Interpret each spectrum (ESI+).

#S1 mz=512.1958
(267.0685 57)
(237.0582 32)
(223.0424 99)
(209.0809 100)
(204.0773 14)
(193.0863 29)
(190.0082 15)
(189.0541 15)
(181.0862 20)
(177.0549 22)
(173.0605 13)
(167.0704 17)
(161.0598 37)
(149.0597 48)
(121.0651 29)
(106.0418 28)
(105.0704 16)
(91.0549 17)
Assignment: Small ions: 121.0651 C8H9O+, 105.0704 C8H9+. CE 27.5.

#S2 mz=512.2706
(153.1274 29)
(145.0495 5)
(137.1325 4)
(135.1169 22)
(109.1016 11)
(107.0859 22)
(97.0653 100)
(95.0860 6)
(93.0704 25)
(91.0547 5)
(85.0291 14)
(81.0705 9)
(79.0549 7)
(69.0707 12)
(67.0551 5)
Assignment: [M+NH4]+ of C22H38O12; a weak lead is CC(C)=CCC(O)C(C)=CCOC1OC(COC2OC(CO)C(O)C(O)C2O)C(O)C(O)C1O or something close to it. Estimated probability 0.51. CE 27.5.
Structure candidates for C22H38O12 [M+NH4]+, most likely first: CC(C)=CCC(O)C(C)=CCOC1OC(COC2OC(CO)C(O)C(O)C2O)C(O)C(O)C1O, p=0.07; CC(C)=CCC(O)C(C)=CCOC1OC(CO)C(O)C(OC2OC(CO)C(O)C(O)C2O)C1O, p=0.06; not listed, p=0.87
Fragment ions: 67.0551: C5H7+; 69.0707: C5H9+; 79.0549: C6H7+; 81.0705: C6H9+; 85.0291: C4H5O2+; 91.0547: C7H7+; 93.0704: C7H9+; 95.0860: C7H11+; 97.0653: C6H9O+; 107.0859: C8H11+; 109.1016: C8H13+; 135.1169: C10H15+; 137.1325: C10H17+; 145.0495: C6H9O4+; 153.1274: C10H17O+

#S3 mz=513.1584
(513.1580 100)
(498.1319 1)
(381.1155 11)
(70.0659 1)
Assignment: Ion formula probably C21H30NaO13+. Estimated probability 0.83. CE 27.5.
Fragment ions: 381.1155: C16H22NaO9+; 513.1580: C21H30NaO13+ precursor

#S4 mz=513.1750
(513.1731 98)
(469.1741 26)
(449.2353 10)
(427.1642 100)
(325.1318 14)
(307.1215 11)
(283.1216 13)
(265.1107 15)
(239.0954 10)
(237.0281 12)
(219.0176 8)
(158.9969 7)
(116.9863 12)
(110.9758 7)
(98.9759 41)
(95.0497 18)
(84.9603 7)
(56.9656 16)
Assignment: Likely metal adduct ion. Estimated probability 0.53. CE 27.5.

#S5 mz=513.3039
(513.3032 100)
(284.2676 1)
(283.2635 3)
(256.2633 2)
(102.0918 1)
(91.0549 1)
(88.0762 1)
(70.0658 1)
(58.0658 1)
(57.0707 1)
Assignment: Small ions: 102.0918 C5H12NO+, 88.0762 C4H10NO+. CE 27.5.

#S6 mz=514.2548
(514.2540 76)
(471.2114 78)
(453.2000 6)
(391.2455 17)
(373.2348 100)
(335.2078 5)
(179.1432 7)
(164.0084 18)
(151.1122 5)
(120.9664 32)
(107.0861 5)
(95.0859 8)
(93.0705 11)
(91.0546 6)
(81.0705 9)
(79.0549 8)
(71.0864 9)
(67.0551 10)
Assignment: Tentatively the lipid LPE 18:3;O (C23H42NO8P, [M+Na]+). Estimated probability 0.72. CE 27.5.
Fragment ions: 67.0551: C5H7+; 71.0864: C5H11+; 79.0549: C6H7+; 81.0705: C6H9+; 91.0546: C7H7+; 93.0705: C7H9+; 95.0859: C7H11+; 107.0861: C8H11+; 151.1122: C10H15O+; 164.0084: C2H8NNaO4P+; 179.1432: C12H19O+; 373.2348: C21H34NaO4+; 391.2455: C21H36NaO5+; 471.2114: C21H37NaO8P+; 514.2540: C23H42NNaO8P+ precursor

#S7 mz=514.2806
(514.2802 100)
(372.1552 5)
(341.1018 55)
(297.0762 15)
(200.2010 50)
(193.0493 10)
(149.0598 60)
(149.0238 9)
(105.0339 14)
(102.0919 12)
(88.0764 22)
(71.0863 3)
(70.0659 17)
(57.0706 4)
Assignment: Ranked ion formulas (unconfirmed): C29H40NO7+ (score 0.70, explains 64%). Assuming C29H40NO7+: fragments: 341.1018 C19H17O6+, 297.0762 C17H13O5+, 200.2010 C12H26NO+, 193.0493 C10H9O4+, 149.0598 C9H9O2+, 149.0238 C8H5O3+, 105.0339 C7H5O+, 71.0863 C5H11+, 57.0706 C4H9+. CE 27.5.

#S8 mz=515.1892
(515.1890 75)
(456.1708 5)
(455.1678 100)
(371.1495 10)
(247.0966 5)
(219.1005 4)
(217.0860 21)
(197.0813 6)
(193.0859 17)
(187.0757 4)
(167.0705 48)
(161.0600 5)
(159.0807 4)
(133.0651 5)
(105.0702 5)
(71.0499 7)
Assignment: Ion formula probably C25H32NaO10+. Estimated probability 0.89. CE 27.5.
Fragment ions: 71.0499: C4H7O+; 105.0702: C8H9+; 133.0651: C9H9O+; 159.0807: C11H11O+; 161.0600: C10H9O2+; 167.0705: C9H11O3+; 187.0757: C12H11O2+; 193.0859: C11H13O3+; 197.0813: C10H13O4+; 217.0860: C13H13O3+; 247.0966: C14H15O4+; 371.1495: C21H23O6+; 455.1678: C23H28NaO8+; 515.1890: C25H32NaO10+ precursor

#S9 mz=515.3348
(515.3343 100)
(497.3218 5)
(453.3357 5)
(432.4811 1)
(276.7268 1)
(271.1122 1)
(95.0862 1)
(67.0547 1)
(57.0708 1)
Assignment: Small ions: 95.0862 C7H11+, 67.0547 C5H7+. CE 27.5.

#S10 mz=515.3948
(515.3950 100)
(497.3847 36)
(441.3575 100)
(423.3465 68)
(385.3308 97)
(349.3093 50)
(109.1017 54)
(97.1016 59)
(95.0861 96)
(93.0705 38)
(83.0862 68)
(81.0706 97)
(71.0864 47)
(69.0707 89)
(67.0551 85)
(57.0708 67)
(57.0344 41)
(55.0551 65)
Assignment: Ion formula probably C29H55O7+. Estimated probability 0.65. CE 27.5.
Fragment ions: 55.0551: C4H7+; 57.0344: C3H5O+; 57.0708: C4H9+; 67.0551: C5H7+; 69.0707: C5H9+; 71.0864: C5H11+; 81.0706: C6H9+; 83.0862: C6H11+; 93.0705: C7H9+; 95.0861: C7H11+; 97.1016: C7H13+; 109.1017: C8H13+; 385.3308: C23H45O4+; 423.3465: C26H47O4+; 441.3575: C26H49O5+; 497.3847: C29H53O6+; 515.3950: C29H55O7+ precursor

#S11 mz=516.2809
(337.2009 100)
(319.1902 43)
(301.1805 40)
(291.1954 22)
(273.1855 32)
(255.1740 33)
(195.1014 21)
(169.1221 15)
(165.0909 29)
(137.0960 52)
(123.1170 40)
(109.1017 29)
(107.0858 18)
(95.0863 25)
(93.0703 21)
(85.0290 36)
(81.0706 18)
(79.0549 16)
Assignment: Ion formula probably C25H42NO10+. Estimated probability 0.80. CE 27.5.
Fragment ions: 79.0549: C6H7+; 81.0706: C6H9+; 85.0290: C4H5O2+; 93.0703: C7H9+; 95.0863: C7H11+; 107.0858: C8H11+; 109.1017: C8H13+; 123.1170: C9H15+; 137.0960: C9H13O+; 165.0909: C10H13O2+; 169.1221: C10H17O2+; 195.1014: C11H15O3+; 255.1740: C18H23O+; 273.1855: C18H25O2+; 291.1954: C18H27O3+; 319.1902: C19H27O4+; 337.2009: C19H29O5+

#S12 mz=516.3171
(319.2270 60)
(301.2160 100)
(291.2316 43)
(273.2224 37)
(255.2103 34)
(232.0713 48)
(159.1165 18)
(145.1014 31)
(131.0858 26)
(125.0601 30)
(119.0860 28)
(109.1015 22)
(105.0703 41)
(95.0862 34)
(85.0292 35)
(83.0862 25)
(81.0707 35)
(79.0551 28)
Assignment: Ion formula probably C26H46NO9+. Estimated probability 0.81. CE 27.5.
Fragment ions: 79.0551: C6H7+; 81.0707: C6H9+; 83.0862: C6H11+; 85.0292: C4H5O2+; 95.0862: C7H11+; 105.0703: C8H9+; 109.1015: C8H13+; 119.0860: C9H11+; 125.0601: C7H9O2+; 131.0858: C10H11+; 145.1014: C11H13+; 159.1165: C12H15+; 255.2103: C19H27+; 273.2224: C19H29O+; 291.2316: C19H31O2+; 319.2270: C20H31O3+

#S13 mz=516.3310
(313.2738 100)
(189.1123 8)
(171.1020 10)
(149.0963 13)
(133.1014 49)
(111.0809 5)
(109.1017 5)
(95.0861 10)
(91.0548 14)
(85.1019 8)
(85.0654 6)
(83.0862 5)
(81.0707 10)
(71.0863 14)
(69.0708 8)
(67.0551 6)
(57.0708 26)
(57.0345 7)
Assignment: Small ions: 171.1020 C9H15O3+, 149.0963 C10H13O+, 133.1014 C10H13+, 109.1017 C8H13+, 95.0861 C7H11+, 91.0548 C7H7+, 85.0654 C5H9O+, 83.0862 C6H11+. Ranked ion formulas (unconfirmed): C30H46NO6+ (score 0.20, explains 64%). CE 27.5.

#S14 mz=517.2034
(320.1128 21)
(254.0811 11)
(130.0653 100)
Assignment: [M+NH4]+ of C22H29NO12; a weak lead is O=C(Cc1c[nH]c2ccccc12)OC1C(O)C(O)C(O)C(OC2OC(CO)C(O)C(O)C2O)C1O or something close to it. Likely class: Indoles and derivatives. Estimated probability 0.51. CE 27.5.
Structure candidates for C22H29NO12 [M+NH4]+, most likely first: O=C(Cc1c[nH]c2ccccc12)OC1C(O)C(O)C(O)C(OC2OC(CO)C(O)C(O)C2O)C1O, p=0.26; O=C(Cc1c[nH]c2ccccc12)OC1C(O)C(O)C(OC2OC(CO)C(O)C(O)C2O)C(O)C1O, p=0.09; O=C(Cc1c[nH]c2ccccc12)OC1C(O)C(O)C(O)C(O)C1OC1OC(CO)C(O)C(O)C1O, p=0.03; not listed, p=0.62
Fragment ions: 130.0653: C9H8N+; 254.0811: C15H12NO3+; 320.1128: C16H18NO6+

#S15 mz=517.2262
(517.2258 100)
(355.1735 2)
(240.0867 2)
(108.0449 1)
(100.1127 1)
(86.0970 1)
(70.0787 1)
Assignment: Mass differences fit C6H10O5 to 355.1735. Small ions: 108.0449 C6H6NO+, 100.1127 C6H14N+, 86.0970 C5H12N+. Commonly read as 86.0970 (leucine or isoleucine immonium), though other structures fit. CE 27.5.

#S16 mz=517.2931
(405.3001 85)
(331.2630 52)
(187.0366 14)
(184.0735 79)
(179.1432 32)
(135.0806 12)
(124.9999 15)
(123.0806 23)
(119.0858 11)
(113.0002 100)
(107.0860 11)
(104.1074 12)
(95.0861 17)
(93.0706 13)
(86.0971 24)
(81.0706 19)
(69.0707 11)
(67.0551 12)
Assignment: Small ions: 135.0806 C9H11O+, 123.0806 C8H11O+, 119.0858 C9H11+, 107.0860 C8H11+, 104.1074 C5H14NO+, 95.0861 C7H11+. CE 27.5.

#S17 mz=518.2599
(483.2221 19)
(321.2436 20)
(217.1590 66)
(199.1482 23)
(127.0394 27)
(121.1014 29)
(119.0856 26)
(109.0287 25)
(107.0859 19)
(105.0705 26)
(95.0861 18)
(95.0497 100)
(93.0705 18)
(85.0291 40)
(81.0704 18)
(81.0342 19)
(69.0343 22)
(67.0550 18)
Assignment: Ion formula probably C24H40NO11+. Estimated probability 0.83. CE 27.5.
Fragment ions: 67.0550: C5H7+; 69.0343: C4H5O+; 81.0342: C5H5O+; 81.0704: C6H9+; 85.0291: C4H5O2+; 93.0705: C7H9+; 95.0497: C6H7O+; 95.0861: C7H11+; 105.0705: C8H9+; 107.0859: C8H11+; 109.0287: C6H5O2+; 119.0856: C9H11+; 121.1014: C9H13+; 127.0394: C6H7O3+; 199.1482: C15H19+; 217.1590: C15H21O+; 321.2436: C20H33O3+; 483.2221: C24H35O10+

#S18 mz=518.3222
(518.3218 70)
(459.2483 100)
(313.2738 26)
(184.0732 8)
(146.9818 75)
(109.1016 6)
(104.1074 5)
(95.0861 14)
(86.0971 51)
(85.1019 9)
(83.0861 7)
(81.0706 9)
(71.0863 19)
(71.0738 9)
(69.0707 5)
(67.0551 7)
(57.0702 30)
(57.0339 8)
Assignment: Probably LPC 16:0, C24H50NO7P, as [M+Na]+. Estimated probability 0.73. CE 27.5.
Fragment ions: 57.0339: C3H5O+; 57.0702: C4H9+; 67.0551: C5H7+; 69.0707: C5H9+; 71.0863: C5H11+; 81.0706: C6H9+; 83.0861: C6H11+; 85.1019: C6H13+; 86.0971: C5H12N+; 95.0861: C7H11+; 104.1074: C5H14NO+; 109.1016: C8H13+; 146.9818: C2H5NaO4P+; 313.2738: C19H37O3+; 459.2483: C21H41NaO7P+; 518.3218: C24H50NNaO7P+ precursor

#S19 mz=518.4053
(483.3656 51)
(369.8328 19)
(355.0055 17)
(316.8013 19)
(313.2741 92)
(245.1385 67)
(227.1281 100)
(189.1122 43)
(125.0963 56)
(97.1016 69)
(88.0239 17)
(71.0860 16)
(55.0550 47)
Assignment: Ion formula probably C28H56NO7+. CE 27.5.
Fragment ions: 55.0550: C4H7+; 71.0860: C5H11+; 97.1016: C7H13+; 125.0963: C8H13O+; 189.1122: C9H17O4+; 227.1281: C12H19O4+; 245.1385: C12H21O5+; 313.2741: C19H37O3+

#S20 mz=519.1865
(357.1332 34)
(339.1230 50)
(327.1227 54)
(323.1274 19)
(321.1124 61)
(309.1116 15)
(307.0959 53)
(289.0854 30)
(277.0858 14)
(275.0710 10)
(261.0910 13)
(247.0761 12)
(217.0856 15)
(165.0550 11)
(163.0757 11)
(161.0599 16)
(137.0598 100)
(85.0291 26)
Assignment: [M+H]+ of C26H30O11; a weak lead is COc1cc(C2Oc3c(OC)cc(C=CC=O)cc3C2COC2OC(CO)C(O)C(O)C2O)ccc1O or something close to it. Likely class: 2-arylbenzofuran flavonoids. Estimated probability 0.51. CE 27.5.
Structure candidates for C26H30O11 [M+H]+, most likely first: COc1cc(C2Oc3c(OC)cc(C=CC=O)cc3C2COC2OC(CO)C(O)C(O)C2O)ccc1O, p=0.20; not listed, p=0.80
Fragment ions: 85.0291: C4H5O2+; 137.0598: C8H9O2+; 161.0599: C10H9O2+; 163.0757: C10H11O2+; 165.0550: C9H9O3+; 217.0856: C13H13O3+; 247.0761: C17H11O2+; 261.0910: C18H13O2+; 275.0710: C18H11O3+; 277.0858: C18H13O3+; 309.1116: C19H17O4+; 321.1124: C20H17O4+; 323.1274: C20H19O4+; 327.1227: C19H19O5+; 339.1230: C20H19O5+; 357.1332: C20H21O6+

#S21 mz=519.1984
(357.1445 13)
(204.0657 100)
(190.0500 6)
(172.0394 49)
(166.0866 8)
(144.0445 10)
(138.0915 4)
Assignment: Small ions: 166.0866 C9H12NO2+. Ranked ion formulas (unconfirmed): C25H31N2O10+ (score 0.33, explains 90%). CE 27.5.

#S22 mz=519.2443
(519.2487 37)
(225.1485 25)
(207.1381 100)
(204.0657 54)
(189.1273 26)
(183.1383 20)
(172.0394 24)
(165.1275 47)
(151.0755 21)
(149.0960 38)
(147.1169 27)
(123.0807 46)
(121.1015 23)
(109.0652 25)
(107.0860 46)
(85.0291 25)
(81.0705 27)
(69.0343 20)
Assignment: C24H39O12+; most likely C24H38O12 as [M+H]+. No structure assigned. Estimated probability 0.82. CE 27.5.
Structure candidates for C24H38O12 [M+H]+, most likely first: CC(=O)C=CC12OC1(C)CC(OC1OC(COC3OCC(O)(CO)C3O)C(O)C(O)C1O)CC2(C)C, p=0.18; not listed, p=0.82
Fragment ions: 69.0343: C4H5O+; 81.0705: C6H9+; 85.0291: C4H5O2+; 107.0860: C8H11+; 109.0652: C7H9O+; 121.1015: C9H13+; 123.0807: C8H11O+; 147.1169: C11H15+; 149.0960: C10H13O+; 151.0755: C9H11O2+; 165.1275: C11H17O+; 183.1383: C11H19O2+; 189.1273: C13H17O+; 207.1381: C13H19O2+; 225.1485: C13H21O3+; 519.2487: C24H39O12+ precursor

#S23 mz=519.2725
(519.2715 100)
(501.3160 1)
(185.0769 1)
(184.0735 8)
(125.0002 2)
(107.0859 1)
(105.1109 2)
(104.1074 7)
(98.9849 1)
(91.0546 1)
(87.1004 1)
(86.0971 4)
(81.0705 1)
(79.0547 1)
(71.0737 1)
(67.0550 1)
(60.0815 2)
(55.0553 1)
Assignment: Small ions: 107.0859 C8H11+, 104.1074 C5H14NO+, 91.0546 C7H7+, 79.0547 C6H7+. Commonly read as 104.1074 (choline), though other structures fit. CE 27.5.

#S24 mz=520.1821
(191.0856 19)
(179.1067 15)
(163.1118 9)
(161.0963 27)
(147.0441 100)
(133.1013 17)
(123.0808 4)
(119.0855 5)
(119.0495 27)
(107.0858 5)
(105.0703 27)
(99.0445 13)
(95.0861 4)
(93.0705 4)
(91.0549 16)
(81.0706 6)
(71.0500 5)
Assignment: Ranked ion formulas (unconfirmed): C25H30NO11+ (score 0.84, explains 91%); C26H34NO6S2+ (score 0.09, explains 91%). If right, neutral C25H26O11, [M+NH4]+. Assuming C25H30NO11+: peaks explained: 191.0856 C15H11+, 179.1067 C11H15O2+, 163.1118 C11H15O+, 161.0963 C11H13O+, 147.0441 C9H7O2+, 133.1013 C10H13+, 123.0808 C8H11O+, 119.0855 C9H11+, 119.0495 C8H7O+, 107.0858 C8H11+, 105.0703 C8H9+, 99.0445 C5H7O2+, 95.0861 C7H11+, 93.0705 C7H9+, 91.0549 C7H7+, 81.0706 C6H9+, 71.0500 C4H7O+. CE 27.5.

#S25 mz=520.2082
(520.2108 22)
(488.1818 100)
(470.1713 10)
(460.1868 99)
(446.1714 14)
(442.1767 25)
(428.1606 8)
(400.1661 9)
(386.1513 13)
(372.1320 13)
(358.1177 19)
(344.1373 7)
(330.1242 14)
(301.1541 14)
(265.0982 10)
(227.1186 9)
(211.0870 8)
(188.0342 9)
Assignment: Ion formula probably C28H30N3O7+. Estimated probability 0.51. CE 27.5.
Fragment ions: 188.0342: C10H6NO3+; 211.0870: C13H11N2O+; 227.1186: C14H15N2O+; 265.0982: C16H13N2O2+; 330.1242: C20H16N3O2+; 372.1320: C19H20N2O6+•; 386.1513: C23H20N3O3+; 400.1661: C24H22N3O3+; 428.1606: C25H22N3O4+; 442.1767: C26H24N3O4+; 446.1714: C25H24N3O5+; 460.1868: C26H26N3O5+; 470.1713: C27H24N3O5+; 488.1818: C27H26N3O6+; 520.2108: C28H30N3O7+ precursor

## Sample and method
Source given for the study: Sagittaria trifolia
Acquired on: Q Exactive
Project: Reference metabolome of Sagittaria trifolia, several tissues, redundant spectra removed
